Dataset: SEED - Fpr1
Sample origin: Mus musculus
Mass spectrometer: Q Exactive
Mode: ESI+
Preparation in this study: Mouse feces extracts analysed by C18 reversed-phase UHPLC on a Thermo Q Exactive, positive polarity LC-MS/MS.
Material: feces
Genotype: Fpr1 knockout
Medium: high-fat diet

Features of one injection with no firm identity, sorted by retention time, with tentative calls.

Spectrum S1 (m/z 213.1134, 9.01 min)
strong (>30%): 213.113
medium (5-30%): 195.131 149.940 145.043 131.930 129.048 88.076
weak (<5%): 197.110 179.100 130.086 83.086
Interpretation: Tentative composition C12H13N4+. A better scan would help confirm this.

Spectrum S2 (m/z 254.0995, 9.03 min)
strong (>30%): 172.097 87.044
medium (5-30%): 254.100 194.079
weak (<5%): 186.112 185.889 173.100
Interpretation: Tentatively 2-[acetyl(2-acetyloxyethyl)amino]ethyl acetate, CC(=O)OCCN(CCOC(C)=O)C(C)=O (C10H17NO5, [M+Na]+). Class: Carboxylic acids and derivatives.
Peaks: 254.100: C10H17NNaO5+ (precursor); 194.079: C8H13NNaO3+; 186.112: C9H16NO3+; 172.097: C8H14NO3+; 87.044: C4H7O2+
Structure candidates for C10H17NO5 [M+Na]+, most likely first: 2-[acetyl(2-acetyloxyethyl)amino]ethyl acetate, CC(=O)OCCN(CCOC(C)=O)C(C)=O: 65%; something else: 35%

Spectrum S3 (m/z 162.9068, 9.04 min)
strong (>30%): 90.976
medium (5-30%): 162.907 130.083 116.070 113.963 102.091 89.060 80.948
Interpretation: Likely inorganic or metal-containing ion.
